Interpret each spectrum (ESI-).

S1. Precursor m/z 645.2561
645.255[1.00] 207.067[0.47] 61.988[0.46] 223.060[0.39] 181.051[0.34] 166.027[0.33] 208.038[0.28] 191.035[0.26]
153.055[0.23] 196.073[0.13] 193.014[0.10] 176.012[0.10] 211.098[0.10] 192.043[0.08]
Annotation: Ion formula probably C33H41O13-. Confidence 0.87. Energy setting: 27.5.
Fragment ions: 153.055 C8H9O3-; 166.027 C8H6O4-•; 181.051 C9H9O4-; 191.035 C10H7O4-; 192.043 C10H8O4-•; 193.014 C9H5O5-; 207.067 C11H11O4-; 208.038 C10H8O5-•; 211.098 C11H15O4-; 645.255 C33H41O13- precursor

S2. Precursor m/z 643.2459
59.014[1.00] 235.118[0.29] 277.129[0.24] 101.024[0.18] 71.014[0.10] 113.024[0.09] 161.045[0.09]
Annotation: Ion formula probably C26H43O18-. Confidence 0.83. Energy setting: 27.5.
Fragment ions: 59.014 C2H3O2-; 71.014 C3H3O2-; 101.024 C4H5O3-; 113.024 C5H5O3-; 161.045 C6H9O5-; 235.118 C10H19O6-; 277.129 C12H21O7-

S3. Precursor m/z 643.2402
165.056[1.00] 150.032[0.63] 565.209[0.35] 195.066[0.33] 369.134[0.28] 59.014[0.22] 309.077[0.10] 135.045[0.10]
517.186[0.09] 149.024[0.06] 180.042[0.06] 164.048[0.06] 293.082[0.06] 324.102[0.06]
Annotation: Ion formula probably C33H39O13-. Confidence 0.84. Energy setting: 27.5.
Fragment ions: 59.014 C2H3O2-; 135.045 C8H7O2-; 149.024 C8H5O3-; 150.032 C8H6O3-•; 165.056 C9H9O3-; 195.066 C10H11O4-; 293.082 C18H13O4-; 309.077 C18H13O5-; 369.134 C21H21O6-; 517.186 C30H29O8-; 565.209 C31H33O10-

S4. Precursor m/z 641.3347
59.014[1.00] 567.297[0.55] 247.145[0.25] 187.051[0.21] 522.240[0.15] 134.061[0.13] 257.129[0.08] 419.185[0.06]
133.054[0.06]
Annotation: Ion formula probably C37H45N4O6-. Confidence 0.51. Energy setting: 27.5.
Fragment ions: 59.014 C2H3O2-; 134.061 C8H8NO-; 247.145 C14H19N2O2-; 257.129 C15H17N2O2-; 522.240 C32H32N3O4-; 567.297 C34H39N4O4-

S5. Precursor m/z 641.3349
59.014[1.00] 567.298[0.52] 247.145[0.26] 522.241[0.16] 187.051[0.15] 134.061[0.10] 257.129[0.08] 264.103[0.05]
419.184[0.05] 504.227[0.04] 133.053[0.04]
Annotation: Ion formula probably C37H45N4O6-. Confidence 0.51. Energy setting: 27.5.
Fragment ions: 59.014 C2H3O2-; 134.061 C8H8NO-; 187.051 C10H7N2O2-; 247.145 C14H19N2O2-; 257.129 C15H17N2O2-; 522.241 C32H32N3O4-; 567.298 C34H39N4O4-

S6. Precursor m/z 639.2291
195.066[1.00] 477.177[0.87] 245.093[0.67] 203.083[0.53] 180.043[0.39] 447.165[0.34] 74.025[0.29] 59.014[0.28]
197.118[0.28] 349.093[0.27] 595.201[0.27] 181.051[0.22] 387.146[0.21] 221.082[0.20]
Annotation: Ion formula probably C30H39O15-. Confidence 0.84. Energy setting: 27.5.
Fragment ions: 59.014 C2H3O2-; 180.043 C9H8O4-•; 181.051 C9H9O4-; 195.066 C10H11O4-; 197.118 C11H17O3-; 221.082 C12H13O4-; 349.093 C17H17O8-; 387.146 C21H23O7-; 477.177 C24H29O10-

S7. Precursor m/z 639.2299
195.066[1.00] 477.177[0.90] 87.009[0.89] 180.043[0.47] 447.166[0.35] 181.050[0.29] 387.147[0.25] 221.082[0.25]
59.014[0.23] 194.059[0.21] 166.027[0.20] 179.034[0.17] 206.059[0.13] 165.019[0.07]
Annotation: Ion formula probably C30H39O15-. Confidence 0.87. Energy setting: 27.5.
Fragment ions: 59.014 C2H3O2-; 87.009 C3H3O3-; 165.019 C8H5O4-; 166.027 C8H6O4-•; 180.043 C9H8O4-•; 181.050 C9H9O4-; 194.059 C10H10O4-•; 195.066 C10H11O4-; 206.059 C11H10O4-•; 221.082 C12H13O4-; 387.147 C21H23O7-; 447.166 C23H27O9-; 477.177 C24H29O10-

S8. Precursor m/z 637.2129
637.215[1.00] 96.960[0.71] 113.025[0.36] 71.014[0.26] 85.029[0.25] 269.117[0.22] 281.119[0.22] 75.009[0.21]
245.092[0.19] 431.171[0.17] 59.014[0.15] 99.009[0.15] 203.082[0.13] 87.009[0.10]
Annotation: Fragments with one fitting formula: 113.025 C5H5O3-, 99.009 C4H3O3-, 87.009 C3H3O3-, 85.029 C4H5O2-, 75.009 C2H3O3-, 71.014 C3H3O2-, 59.014 C2H3O2-. Commonly read as 113.025 (hexuronic acid or hexose fragment), though other structures fit. Energy setting: 27.5.

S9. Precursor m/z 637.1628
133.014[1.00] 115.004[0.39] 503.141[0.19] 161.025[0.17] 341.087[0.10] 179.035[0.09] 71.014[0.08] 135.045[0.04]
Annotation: Ion formula probably C25H33O19-. Confidence 0.82. Energy setting: 27.5.
Fragment ions: 71.014 C3H3O2-; 115.004 C4H3O4-; 133.014 C4H5O5-; 161.025 C9H5O3-; 179.035 C9H7O4-; 503.141 C21H27O14-

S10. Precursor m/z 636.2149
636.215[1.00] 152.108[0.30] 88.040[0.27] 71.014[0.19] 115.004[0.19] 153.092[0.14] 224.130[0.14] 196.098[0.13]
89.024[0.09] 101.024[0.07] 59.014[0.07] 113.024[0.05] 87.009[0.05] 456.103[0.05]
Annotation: Ion formula probably C26H38NO17-. Confidence 0.58. Energy setting: 27.5.
Fragment ions: 59.014 C2H3O2-; 71.014 C3H3O2-; 87.009 C3H3O3-; 88.040 C3H6NO2-; 89.024 C3H5O3-; 101.024 C4H5O3-; 113.024 C5H5O3-; 115.004 C4H3O4-; 152.108 C9H14NO-; 153.092 C9H13O2-; 196.098 C10H14NO3-; 224.130 C12H18NO3-; 636.215 C26H38NO17- precursor

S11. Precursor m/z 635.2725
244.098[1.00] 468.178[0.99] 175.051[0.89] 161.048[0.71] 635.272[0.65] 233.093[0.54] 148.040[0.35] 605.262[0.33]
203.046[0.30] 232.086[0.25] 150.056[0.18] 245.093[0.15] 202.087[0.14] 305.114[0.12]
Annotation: Ion formula probably C33H39N4O9-. Confidence 0.59. Energy setting: 27.5.
Fragment ions: 148.040 C8H6NO2-; 150.056 C8H8NO2-; 161.048 C7H5N4O-; 175.051 C9H7N2O2-; 202.087 C12H12NO2-; 203.046 C10H7N2O3-; 232.086 C12H12N2O3-•; 233.093 C12H13N2O3-; 244.098 C14H14NO3-; 245.093 C13H13N2O3-; 305.114 C15H17N2O5-; 468.178 C24H26N3O7-; 605.262 C32H37N4O8-; 635.272 C33H39N4O9- precursor

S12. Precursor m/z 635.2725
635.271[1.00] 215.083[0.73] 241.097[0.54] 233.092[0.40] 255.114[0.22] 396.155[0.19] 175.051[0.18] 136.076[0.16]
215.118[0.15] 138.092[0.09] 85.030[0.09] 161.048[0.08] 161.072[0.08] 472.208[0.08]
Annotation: Fragments with one fitting formula: 85.030 C4H5O2-. Energy setting: 27.5.

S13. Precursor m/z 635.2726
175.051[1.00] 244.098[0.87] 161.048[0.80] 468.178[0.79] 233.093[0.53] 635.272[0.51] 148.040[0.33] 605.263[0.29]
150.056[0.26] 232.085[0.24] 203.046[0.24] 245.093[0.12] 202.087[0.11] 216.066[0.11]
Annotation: Ion formula probably C33H39N4O9-. Confidence 0.59. Energy setting: 27.5.
Fragment ions: 148.040 C8H6NO2-; 150.056 C8H8NO2-; 161.048 C7H5N4O-; 175.051 C9H7N2O2-; 202.087 C12H12NO2-; 203.046 C10H7N2O3-; 232.085 C12H12N2O3-•; 233.093 C12H13N2O3-; 244.098 C14H14NO3-; 245.093 C13H13N2O3-; 468.178 C24H26N3O7-; 605.263 C32H37N4O8-; 635.272 C33H39N4O9- precursor

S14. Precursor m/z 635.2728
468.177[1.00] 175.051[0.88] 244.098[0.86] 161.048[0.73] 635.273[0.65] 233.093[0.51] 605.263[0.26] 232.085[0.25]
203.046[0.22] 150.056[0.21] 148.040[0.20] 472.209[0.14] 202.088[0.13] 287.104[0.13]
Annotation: Ion formula probably C33H39N4O9-. Confidence 0.59. Energy setting: 27.5.
Fragment ions: 148.040 C8H6NO2-; 150.056 C8H8NO2-; 175.051 C9H7N2O2-; 202.088 C12H12NO2-; 203.046 C10H7N2O3-; 233.093 C12H13N2O3-; 244.098 C14H14NO3-; 287.104 C15H15N2O4-; 468.177 C24H26N3O7-; 472.209 C24H30N3O7-; 605.263 C32H37N4O8-; 635.273 C33H39N4O9- precursor

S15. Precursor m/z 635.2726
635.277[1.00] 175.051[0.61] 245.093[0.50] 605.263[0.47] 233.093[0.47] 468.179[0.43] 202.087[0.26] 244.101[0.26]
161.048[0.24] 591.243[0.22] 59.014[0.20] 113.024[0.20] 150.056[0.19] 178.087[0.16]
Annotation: Losses from the precursor: CH2O to 605.263. Fragments with one fitting formula: 113.024 C5H5O3-, 59.014 C2H3O2-. Commonly read as 113.024 (hexuronic acid or hexose fragment), though other structures fit. Energy setting: 27.5.

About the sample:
Study organism: Selaginella moellendorffii
Acquired on: Q Exactive
Data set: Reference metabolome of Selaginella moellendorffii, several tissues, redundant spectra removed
